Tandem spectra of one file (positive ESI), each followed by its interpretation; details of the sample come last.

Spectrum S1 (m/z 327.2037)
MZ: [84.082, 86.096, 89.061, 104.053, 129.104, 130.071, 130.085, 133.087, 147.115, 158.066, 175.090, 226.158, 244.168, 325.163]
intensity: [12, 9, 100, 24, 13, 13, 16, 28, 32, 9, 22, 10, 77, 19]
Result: Fragments: 244.168 C11H22N3O3+, 147.115 C6H15N2O2+. Ion C15H27N4O4+, likely [M+H]+ of C15H26N4O4; structure open. Elutes at 157 s.
Ranked candidates for C15H26N4O4 [M+H]+: CC=C(N)C(=O)N1CCCC1C(=O)NC(CCCCN)C(=O)O (in silico), p=0.14; something else, p=0.86

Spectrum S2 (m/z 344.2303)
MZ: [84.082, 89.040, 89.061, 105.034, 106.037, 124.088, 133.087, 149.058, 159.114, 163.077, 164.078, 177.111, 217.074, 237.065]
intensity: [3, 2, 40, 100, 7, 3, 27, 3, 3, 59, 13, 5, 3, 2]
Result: Fragment formulas: 163.077 C10H11O2+, 105.034 C7H5O+, 89.061 C4H9O2+. [M+NH4]+ of C14H30O8, probably heptaethylene glycol, OCCOCCOCCOCCOCCOCCOCCO. Elutes at 159 s.
Ranked candidates for C14H30O8 [M+NH4]+: heptaethylene glycol, OCCOCCOCCOCCOCCOCCOCCO, p=0.87; something else, p=0.13

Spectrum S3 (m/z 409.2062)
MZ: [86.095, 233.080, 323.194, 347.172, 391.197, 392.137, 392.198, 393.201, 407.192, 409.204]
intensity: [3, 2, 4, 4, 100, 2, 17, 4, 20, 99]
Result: Tentative formulas, best first: C23H26FN4O2+ (score 0.52, explains 83%); C20H27F2N4O3+ (score 0.10, explains 88%). Top candidate: [M+H]+ of C23H25FN4O2. Assuming C23H26FN4O2+: main product ions: 391.197 C23H24FN4O+, 323.194 C21H24FN2+. Neutral losses: H2O to 391.197. Elutes at 163 s.

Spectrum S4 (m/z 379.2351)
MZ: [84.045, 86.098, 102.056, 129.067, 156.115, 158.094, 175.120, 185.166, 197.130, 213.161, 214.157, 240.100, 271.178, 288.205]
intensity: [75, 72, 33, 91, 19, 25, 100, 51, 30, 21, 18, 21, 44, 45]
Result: Fragments with one fitting formula: 102.056 C4H8NO2+, 86.098 C5H12N+, 84.045 C4H6NO+. Often a marker: 86.098 (leucine or isoleucine immonium), 84.045 (glutamate or glutamine fragment); isomers are possible. Elutes at 165 s.

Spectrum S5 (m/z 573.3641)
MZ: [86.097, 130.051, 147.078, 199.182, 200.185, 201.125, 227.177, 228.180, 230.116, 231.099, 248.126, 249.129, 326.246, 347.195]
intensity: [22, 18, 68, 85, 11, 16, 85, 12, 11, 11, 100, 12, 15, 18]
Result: Assigned ions: 248.126 C9H18N3O5+, 227.177 C12H23N2O2+, 199.182 C11H23N2O+, 147.078 C5H11N2O3+. [M+H]+ of C26H48N6O8; a weak lead is CCC(C)C(NC(=O)C(N)CC(C)C)C(=O)NC(C(=O)NC(C(=O)NC(CCC(N)=O)C(=O)O)C(C)O)C(C)C or something close to it. Elutes at 167 s.
Ranked candidates for C26H48N6O8 [M+H]+: CCC(C)C(NC(=O)C(N)CC(C)C)C(=O)NC(C(=O)NC(C(=O)NC(CCC(N)=O)C(=O)O)C(C)O)C(C)C, p=0.25; something else, p=0.75

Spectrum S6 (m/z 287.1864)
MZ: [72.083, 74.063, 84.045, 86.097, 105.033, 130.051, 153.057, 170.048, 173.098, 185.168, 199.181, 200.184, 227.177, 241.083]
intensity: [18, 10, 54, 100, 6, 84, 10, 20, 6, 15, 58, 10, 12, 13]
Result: Fragments with one fitting formula: 86.097 C5H12N+, 72.083 C4H10N+. Often a marker: 86.097 (leucine or isoleucine immonium); isomers are possible. Elutes at 168 s.

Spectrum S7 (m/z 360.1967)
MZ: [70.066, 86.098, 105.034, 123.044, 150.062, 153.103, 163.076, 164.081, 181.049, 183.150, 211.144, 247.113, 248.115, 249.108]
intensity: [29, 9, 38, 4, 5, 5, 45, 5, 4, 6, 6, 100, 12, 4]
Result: Ion C16H30N3O4S+, likely [M+H]+ of C16H29N3O4S; structure open. This scan alone may not settle the call. Elutes at 169 s.

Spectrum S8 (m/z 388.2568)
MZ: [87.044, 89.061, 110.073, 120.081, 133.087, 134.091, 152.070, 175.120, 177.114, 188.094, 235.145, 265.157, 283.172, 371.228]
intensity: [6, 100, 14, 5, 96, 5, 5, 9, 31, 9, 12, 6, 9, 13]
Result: Assigned ions: 371.228 C16H35O9+, 188.094 C8H14NO4+, 177.114 C8H17O4+, 133.087 C6H13O3+, 89.061 C4H9O2+, 87.044 C4H7O2+. [M+NH4]+ of C16H34O9, probably Octaethylene glycol, OCCOCCOCCOCCOCCOCCOCCOCCO. Elutes at 170 s.
Ranked candidates for C16H34O9 [M+NH4]+: Octaethylene glycol, OCCOCCOCCOCCOCCOCCOCCOCCO, p=0.86; something else, p=0.14

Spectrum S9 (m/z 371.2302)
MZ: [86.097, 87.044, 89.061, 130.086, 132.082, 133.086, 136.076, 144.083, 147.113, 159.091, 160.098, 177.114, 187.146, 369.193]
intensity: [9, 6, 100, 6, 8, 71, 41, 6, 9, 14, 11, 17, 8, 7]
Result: [M+H]+ of C16H34O9; a weak lead is Octaethylene glycol, OCCOCCOCCOCCOCCOCCOCCOCCO or something close to it. Another ion of the same compound would help confirm this. Elutes at 170 s.

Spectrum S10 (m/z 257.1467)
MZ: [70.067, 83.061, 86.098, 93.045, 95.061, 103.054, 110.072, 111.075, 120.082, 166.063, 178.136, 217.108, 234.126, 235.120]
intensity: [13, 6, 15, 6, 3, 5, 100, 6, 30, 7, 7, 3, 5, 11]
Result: Fragments with one fitting formula: 86.098 C5H12N+, 70.067 C4H8N+. Elutes at 170 s.

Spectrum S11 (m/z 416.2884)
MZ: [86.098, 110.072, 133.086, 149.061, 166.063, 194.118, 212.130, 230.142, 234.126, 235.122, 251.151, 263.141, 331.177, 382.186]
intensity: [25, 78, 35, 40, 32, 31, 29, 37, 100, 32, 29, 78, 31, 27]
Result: Best ion formula, uncertain: C18H42NO9+. This scan alone may not settle the call. Some main peaks are unassigned, so the spectrum may be mixed. Elutes at 171 s.

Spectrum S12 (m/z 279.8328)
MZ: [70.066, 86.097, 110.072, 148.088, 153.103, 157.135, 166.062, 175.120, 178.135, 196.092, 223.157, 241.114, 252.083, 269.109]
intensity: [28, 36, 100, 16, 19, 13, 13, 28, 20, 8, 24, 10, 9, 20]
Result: Fragments with one fitting formula: 70.066 C4H8N+. Often a marker: 70.066 (proline immonium); isomers are possible. Elutes at 172 s.

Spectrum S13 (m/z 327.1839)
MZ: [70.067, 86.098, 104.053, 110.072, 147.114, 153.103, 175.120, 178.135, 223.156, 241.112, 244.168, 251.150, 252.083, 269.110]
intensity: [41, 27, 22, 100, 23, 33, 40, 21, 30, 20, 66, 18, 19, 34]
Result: Tentative formulas, best first: C16H28N2O3P+ (score 0.26, explains 75%). Fragments with one fitting formula: 86.098 C5H12N+, 70.067 C4H8N+. Often a marker: 86.098 (leucine or isoleucine immonium), 70.067 (proline immonium); isomers are possible. Elutes at 172 s.

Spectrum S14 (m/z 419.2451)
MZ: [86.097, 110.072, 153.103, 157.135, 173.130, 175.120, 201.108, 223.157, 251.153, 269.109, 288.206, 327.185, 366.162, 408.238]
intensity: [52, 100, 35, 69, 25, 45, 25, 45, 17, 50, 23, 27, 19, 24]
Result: Fragments with one fitting formula: 86.097 C5H12N+. Often a marker: 86.097 (leucine or isoleucine immonium); isomers are possible. Elutes at 172 s.

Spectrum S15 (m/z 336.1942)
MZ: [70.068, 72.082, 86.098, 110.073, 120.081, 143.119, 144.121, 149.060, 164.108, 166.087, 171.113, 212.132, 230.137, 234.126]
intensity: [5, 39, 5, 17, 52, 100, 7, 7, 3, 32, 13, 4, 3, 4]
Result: Fragment formulas: 143.119 C7H15N2O+, 120.081 C8H10N+. [M+H]+ of C17H25N3O4; a weak lead is Ala-Val-Phe, CC(N)C(=O)NC(C(=O)NC(Cc1ccccc1)C(=O)O)C(C)C or something close to it. Elutes at 172 s.
Ranked candidates for C17H25N3O4 [M+H]+: Ala-Val-Phe, CC(N)C(=O)NC(C(=O)NC(Cc1ccccc1)C(=O)O)C(C)C, p=0.25; Val-Ala-Phe, CC(NC(=O)C(N)C(C)C)C(=O)NC(Cc1ccccc1)C(=O)O, p=0.07; something else, p=0.68

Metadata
Sample origin: Homo sapiens
Mass spectrometer: maXis
Study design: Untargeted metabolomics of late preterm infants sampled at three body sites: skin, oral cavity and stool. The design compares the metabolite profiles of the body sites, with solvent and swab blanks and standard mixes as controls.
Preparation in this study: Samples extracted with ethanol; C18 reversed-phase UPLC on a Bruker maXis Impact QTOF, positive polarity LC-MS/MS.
Material: oral cavity swab
Clinical group: healthy late preterm infant
Method: C18 RP-UPLC maXis Impact positive mode
Tags: SEED, untargeted metabolomics, skin, fecal, oral
